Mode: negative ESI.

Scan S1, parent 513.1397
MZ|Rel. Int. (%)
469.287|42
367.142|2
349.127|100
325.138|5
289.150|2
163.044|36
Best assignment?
Ion formula C26H25O11-; adduct and structure open. A better scan would help confirm this. tR 3448 s. CE 35.

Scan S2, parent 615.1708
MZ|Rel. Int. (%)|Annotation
571.294|2|
553.243|6|
513.231|17|
509.294|3|
471.182|100|
469.250|22|
451.210|4|
427.164|15|
389.162|2|
349.179|4|
325.110|5|C19H17O5-
307.163|9|
Identity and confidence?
Likely formula C30H32O14 ([M-H]-, ion C30H31O14-). A better scan would help confirm this. Confidence 0.88. tR 3518 s. CE 35.
Possible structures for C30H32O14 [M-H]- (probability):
CC(O)(CC(=O)O)CC(=O)OCC1OC(OC(=O)C=Cc2ccc(O)cc2)C(OC(=O)C=Cc2ccc(O)cc2)C(O)C1O (in silico) 10%
not listed 90%

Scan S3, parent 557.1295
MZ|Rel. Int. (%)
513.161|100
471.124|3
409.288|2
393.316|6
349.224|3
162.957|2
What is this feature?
Tentative composition C27H25O13-. A better scan would help confirm this. Much of the strong signal is not assigned to this ion. tR 3520 s. CE 35.

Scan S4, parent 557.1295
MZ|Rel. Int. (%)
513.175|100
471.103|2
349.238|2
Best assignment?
Tentative composition C27H25O13-. A better scan would help confirm this. Much of the strong signal is not assigned to this ion. tR 3497 s. CE 35.

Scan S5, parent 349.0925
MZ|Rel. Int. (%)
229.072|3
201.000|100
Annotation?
Tentative composition C17H17O8-. A better scan would help confirm this. tR 3467 s. CE 35.

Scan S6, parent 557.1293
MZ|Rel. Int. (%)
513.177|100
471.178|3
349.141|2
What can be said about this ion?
Tentative composition C27H25O13-. A better scan would help confirm this. Much of the strong signal is not assigned to this ion. tR 3420 s. CE 35.

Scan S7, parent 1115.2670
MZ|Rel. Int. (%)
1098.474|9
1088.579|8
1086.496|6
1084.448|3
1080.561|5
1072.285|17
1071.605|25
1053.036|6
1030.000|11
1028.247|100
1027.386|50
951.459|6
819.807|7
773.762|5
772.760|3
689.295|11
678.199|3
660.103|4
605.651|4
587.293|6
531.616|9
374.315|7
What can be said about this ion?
Tentative composition C54H51O26-. tR 3502 s. CE 35.

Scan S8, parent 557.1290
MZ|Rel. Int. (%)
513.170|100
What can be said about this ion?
Tentative composition C27H25O13-. A better scan would help confirm this. Much of the strong signal is not assigned to this ion. tR 3545 s. CE 35.

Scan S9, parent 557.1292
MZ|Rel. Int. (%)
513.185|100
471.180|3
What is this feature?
Tentative composition C27H25O13-. A better scan would help confirm this. Much of the strong signal is not assigned to this ion. tR 3442 s. CE 35.

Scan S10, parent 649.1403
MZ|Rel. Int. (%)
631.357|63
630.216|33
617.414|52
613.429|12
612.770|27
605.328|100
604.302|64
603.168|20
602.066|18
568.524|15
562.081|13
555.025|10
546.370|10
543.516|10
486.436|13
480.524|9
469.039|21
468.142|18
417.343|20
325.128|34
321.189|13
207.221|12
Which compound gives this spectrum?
Tentative composition C29H29O17-. Much of the strong signal is not assigned to this ion. tR 3524 s. CE 35.

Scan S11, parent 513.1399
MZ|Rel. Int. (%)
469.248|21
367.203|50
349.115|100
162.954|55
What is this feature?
Ion formula C26H25O11-; adduct and structure open. A better scan would help confirm this. Much of the strong signal is not assigned to this ion. tR 3540 s. CE 35.

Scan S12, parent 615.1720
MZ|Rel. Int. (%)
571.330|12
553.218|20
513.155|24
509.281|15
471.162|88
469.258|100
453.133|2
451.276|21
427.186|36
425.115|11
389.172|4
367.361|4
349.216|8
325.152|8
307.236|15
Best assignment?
Ion formula C30H31O14-; adduct and structure open. A better scan would help confirm this. Much of the strong signal is not assigned to this ion. tR 3408 s. CE 35.

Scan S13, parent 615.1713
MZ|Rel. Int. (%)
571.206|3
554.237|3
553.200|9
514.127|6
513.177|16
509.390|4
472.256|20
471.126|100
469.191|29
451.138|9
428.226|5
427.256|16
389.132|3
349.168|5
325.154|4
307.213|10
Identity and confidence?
Ion formula C30H31O14-; adduct and structure open. A better scan would help confirm this. tR 3454 s. CE 35.

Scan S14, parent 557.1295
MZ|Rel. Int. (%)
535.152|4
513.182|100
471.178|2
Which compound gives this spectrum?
Tentative composition C27H25O13-. A better scan would help confirm this. Much of the strong signal is not assigned to this ion. tR 3473 s. CE 35.

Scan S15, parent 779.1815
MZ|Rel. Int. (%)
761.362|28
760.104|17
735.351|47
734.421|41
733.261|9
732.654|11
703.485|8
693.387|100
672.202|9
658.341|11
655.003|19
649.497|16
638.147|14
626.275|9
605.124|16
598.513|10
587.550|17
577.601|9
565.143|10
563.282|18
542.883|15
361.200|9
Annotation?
Tentative composition C38H35O18-. Much of the strong signal is not assigned to this ion. tR 3527 s. CE 35.

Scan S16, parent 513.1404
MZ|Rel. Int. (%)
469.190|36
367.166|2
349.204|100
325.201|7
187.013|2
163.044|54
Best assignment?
Ion formula C26H25O11-; adduct and structure open. A better scan would help confirm this. Much of the strong signal is not assigned to this ion. tR 3376 s. CE 35.

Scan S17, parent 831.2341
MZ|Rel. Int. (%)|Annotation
787.243|100|C38H43O18- loss of CO2
Best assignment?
Tentative composition C39H43O20-. Confidence 0.64. tR 3438 s. CE 35.

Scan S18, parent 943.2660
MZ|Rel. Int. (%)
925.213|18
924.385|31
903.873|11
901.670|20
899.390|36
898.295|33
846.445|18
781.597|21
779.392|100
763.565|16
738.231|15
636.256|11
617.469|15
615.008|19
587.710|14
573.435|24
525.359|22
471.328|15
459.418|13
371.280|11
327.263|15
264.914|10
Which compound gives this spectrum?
Tentative composition C48H47O20-. Much of the strong signal is not assigned to this ion. tR 3467 s. CE 35.

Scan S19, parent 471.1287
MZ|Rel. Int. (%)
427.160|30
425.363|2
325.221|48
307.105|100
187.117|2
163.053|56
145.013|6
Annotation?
Ion formula C24H23O10-; adduct and structure open. A better scan would help confirm this. Much of the strong signal is not assigned to this ion. tR 3504 s. CE 35.

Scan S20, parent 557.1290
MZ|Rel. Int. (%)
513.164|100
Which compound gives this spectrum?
Tentative composition C27H25O13-. A better scan would help confirm this. Much of the strong signal is not assigned to this ion. tR 3549 s. CE 35.

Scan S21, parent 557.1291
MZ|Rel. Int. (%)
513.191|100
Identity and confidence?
Tentative composition C27H25O13-. A better scan would help confirm this. Much of the strong signal is not assigned to this ion. tR 3547 s. CE 35.

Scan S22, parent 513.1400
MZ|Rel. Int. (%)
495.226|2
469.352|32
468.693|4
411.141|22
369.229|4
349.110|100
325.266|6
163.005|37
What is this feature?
Ion formula C26H25O11-; adduct and structure open. A better scan would help confirm this. tR 3422 s. CE 35.

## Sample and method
Listed for the study as a whole: Petroselinum crispum, blank sample
MS platform: LTQ-FT (Thermo Fisher Scientific)
Sample: organism: Petroselinum crispum; cultivar: Paramount; treatment: cultivation shelf grown; tissue: shoot
Title: LC-MS analysis of parsley
